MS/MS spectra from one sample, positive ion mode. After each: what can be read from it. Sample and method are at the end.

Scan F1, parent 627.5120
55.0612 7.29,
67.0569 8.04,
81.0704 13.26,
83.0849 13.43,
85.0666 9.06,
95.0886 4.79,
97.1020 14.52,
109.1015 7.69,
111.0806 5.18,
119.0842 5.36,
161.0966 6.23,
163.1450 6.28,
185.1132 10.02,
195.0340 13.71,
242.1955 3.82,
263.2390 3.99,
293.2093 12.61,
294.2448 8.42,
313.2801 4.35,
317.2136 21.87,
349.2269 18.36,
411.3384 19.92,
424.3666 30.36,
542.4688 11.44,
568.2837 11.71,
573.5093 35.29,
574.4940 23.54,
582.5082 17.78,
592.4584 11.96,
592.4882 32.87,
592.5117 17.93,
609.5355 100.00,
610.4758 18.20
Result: By mass alone: 109.1015 C8H13+, 97.1020 C7H13+, 83.0849 C6H11+, 81.0704 C6H9+. Formula: undetermined. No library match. Retention time: 9.9 min.

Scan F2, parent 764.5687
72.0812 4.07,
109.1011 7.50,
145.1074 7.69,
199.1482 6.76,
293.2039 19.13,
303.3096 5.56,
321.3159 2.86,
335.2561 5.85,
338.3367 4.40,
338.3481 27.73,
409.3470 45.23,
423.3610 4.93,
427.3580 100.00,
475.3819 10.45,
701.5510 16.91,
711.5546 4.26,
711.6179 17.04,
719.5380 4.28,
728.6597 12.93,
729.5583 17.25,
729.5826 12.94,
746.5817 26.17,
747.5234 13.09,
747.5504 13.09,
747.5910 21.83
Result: By mass alone: 145.1074 C5H13N4O+, 109.1011 C8H13+. Formula: undetermined. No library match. Retention time: 9.9 min.

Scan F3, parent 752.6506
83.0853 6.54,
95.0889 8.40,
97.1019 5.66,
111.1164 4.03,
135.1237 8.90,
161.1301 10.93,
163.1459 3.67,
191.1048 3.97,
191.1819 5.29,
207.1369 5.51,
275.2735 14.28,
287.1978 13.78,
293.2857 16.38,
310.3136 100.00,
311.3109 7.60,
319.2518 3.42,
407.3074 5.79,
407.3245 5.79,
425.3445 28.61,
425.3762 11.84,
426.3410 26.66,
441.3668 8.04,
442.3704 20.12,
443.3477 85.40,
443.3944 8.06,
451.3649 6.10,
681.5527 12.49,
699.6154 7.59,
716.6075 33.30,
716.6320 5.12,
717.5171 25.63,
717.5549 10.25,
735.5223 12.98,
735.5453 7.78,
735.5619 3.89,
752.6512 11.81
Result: By mass alone: 97.1019 C7H13+, 83.0853 C6H11+. Formula: undetermined. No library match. Retention time: 9.4 min.

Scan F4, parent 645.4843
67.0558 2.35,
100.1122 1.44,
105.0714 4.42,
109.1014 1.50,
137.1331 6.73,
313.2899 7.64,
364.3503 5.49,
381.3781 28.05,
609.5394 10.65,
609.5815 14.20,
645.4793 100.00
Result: By mass alone: 137.1331 C10H17+, 109.1014 C8H13+, 100.1122 C6H14N+. Formula: undetermined. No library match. Retention time: 9.7 min.

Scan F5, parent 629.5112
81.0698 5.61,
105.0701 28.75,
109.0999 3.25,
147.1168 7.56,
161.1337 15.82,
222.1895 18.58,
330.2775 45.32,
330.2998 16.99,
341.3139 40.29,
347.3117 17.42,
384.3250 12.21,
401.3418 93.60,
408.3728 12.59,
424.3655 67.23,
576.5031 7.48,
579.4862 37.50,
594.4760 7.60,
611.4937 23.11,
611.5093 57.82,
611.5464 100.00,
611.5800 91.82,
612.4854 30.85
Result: Losses from the precursor: NH3 to 612.4854. By mass alone: 147.1168 C11H15+, 105.0701 C8H9+, 81.0698 C6H9+. Formula: undetermined. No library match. Retention time: 9.7 min.

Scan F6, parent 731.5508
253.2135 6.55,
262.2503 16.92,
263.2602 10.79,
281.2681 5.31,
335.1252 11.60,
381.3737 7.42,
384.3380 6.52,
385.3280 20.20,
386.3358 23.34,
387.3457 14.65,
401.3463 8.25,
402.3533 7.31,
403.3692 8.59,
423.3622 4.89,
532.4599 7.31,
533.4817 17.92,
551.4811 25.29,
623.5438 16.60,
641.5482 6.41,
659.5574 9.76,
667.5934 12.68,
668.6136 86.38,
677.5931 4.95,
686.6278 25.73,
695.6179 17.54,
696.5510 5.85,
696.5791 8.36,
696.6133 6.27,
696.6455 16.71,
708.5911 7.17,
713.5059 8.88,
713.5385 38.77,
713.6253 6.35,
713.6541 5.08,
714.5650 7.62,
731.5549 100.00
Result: Best ion formula, uncertain: C40H76NO10+. What was isolated is the M+1 isotope of that ion. Retention time: 10.2 min.

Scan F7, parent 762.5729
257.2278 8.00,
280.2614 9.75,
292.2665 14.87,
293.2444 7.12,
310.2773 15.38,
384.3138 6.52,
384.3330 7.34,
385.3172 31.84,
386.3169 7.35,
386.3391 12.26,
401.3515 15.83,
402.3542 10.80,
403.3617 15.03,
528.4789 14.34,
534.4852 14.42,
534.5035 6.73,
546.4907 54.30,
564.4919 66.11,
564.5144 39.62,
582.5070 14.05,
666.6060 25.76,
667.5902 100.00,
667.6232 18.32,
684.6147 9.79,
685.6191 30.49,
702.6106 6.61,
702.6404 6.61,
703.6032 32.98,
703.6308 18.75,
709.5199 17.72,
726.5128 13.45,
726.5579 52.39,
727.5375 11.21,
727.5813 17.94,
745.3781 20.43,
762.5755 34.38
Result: Losses from the precursor: H2O + NH3 to 727.5375, C6H12O6 to 582.5070. Formula: undetermined. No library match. Retention time: 9.6 min.

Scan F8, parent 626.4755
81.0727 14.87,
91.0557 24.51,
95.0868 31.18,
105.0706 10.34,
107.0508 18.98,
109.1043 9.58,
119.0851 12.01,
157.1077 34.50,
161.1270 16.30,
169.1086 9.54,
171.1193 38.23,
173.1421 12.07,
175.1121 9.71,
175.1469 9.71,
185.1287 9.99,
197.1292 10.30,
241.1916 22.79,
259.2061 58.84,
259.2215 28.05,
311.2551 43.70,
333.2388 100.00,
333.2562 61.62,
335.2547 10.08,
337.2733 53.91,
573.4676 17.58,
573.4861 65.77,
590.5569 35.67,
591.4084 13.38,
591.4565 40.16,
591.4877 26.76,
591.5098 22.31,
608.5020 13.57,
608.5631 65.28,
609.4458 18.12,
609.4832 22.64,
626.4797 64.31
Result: Best ion formula, uncertain: C39H64NO5+. A better scan would help confirm this. Some main peaks are unassigned, so the spectrum may be mixed. Retention time: 9.9 min.

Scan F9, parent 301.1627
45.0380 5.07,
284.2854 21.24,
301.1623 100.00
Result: Best ion formula, uncertain: C13H26NaO6+. This ion alone may not settle the call. Retention time: 10.2 min.

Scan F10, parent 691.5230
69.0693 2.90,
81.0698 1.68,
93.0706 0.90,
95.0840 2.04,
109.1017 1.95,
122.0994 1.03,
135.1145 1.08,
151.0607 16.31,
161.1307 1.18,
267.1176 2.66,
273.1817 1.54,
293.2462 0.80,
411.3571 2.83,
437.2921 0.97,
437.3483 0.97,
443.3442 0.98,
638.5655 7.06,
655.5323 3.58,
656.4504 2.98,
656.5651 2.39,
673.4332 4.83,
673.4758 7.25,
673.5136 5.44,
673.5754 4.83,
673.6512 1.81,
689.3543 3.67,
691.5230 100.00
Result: Losses from the precursor: H2O to 673.5136. By mass alone: 109.1017 C8H13+, 93.0706 C7H9+, 81.0698 C6H9+, 69.0693 C5H9+. Formula: undetermined. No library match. Retention time: 9.9 min.

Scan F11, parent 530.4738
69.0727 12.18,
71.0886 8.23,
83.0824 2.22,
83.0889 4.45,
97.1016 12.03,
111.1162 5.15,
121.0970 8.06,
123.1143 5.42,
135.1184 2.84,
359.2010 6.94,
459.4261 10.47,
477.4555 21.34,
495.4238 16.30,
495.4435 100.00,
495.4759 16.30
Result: By mass alone: 111.1162 C8H15+, 97.1016 C7H13+. Tentative formulas, best first: C31H64NO5+ (score 0.12, explains 54%). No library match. Retention time: 9.7 min.

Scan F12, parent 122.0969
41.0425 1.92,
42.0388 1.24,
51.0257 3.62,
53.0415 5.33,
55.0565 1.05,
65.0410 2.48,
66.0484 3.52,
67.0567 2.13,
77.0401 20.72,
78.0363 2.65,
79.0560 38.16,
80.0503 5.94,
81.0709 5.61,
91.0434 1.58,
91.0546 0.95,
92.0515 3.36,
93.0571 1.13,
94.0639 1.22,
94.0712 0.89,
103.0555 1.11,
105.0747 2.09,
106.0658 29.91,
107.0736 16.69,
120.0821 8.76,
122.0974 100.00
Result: Composition C8H12N+; not identified further. A better scan would help confirm this. Retention time: 9.9 min.

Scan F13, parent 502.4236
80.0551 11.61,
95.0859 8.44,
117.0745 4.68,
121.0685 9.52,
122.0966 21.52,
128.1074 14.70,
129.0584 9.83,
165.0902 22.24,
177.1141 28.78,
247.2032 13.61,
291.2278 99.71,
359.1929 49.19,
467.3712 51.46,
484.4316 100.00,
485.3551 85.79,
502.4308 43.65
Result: By mass alone: 122.0966 C8H12N+, 95.0859 C7H11+. Formula: undetermined. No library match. Retention time: 10.1 min.

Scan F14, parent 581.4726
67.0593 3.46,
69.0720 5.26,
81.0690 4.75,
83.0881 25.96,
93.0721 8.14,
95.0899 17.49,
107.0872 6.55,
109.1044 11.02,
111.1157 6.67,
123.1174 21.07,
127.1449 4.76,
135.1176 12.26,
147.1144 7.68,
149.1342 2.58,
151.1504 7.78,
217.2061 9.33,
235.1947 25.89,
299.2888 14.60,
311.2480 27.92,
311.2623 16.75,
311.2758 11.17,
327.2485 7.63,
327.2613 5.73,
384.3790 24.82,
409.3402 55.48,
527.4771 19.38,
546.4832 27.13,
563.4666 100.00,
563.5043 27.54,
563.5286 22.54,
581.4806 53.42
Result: By mass alone: 135.1176 C10H15+, 123.1174 C9H15+, 111.1157 C8H15+. Formula: undetermined. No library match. Retention time: 10.0 min.

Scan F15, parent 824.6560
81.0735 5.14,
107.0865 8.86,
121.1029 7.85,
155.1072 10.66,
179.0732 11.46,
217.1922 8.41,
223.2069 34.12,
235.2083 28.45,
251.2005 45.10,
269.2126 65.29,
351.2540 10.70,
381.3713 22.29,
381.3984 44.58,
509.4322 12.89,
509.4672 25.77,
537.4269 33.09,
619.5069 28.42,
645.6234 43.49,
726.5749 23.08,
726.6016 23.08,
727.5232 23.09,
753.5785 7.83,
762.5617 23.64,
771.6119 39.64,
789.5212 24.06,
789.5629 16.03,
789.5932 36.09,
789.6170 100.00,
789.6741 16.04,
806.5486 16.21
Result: Losses from the precursor: H2O + NH3 to 789.6170. By mass alone: 107.0865 C8H11+. Formula: undetermined. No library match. Retention time: 9.7 min.

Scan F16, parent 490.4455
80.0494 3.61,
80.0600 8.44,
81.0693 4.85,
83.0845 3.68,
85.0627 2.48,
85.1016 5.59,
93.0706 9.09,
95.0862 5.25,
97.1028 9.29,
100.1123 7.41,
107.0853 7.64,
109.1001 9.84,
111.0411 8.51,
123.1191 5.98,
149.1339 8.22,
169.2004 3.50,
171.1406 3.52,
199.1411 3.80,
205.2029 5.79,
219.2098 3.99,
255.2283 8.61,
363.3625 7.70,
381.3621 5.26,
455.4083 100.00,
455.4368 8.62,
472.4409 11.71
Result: Losses from the precursor: H2O + NH3 to 455.4083. By mass alone: 149.1339 C11H17+, 107.0853 C8H11+, 100.1123 C6H14N+, 95.0862 C7H11+, 93.0706 C7H9+, 85.1016 C6H13+. Tentative formulas, best first: C28H60NO5+ (score 0.29, explains 64%). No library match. Retention time: 9.4 min.

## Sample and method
Source given for the study: unidentified soil organisms
Mass spectrometer: TripleTOF 5600
This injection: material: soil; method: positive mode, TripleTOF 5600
Title: Nitrogen deposition soil samples
Accession: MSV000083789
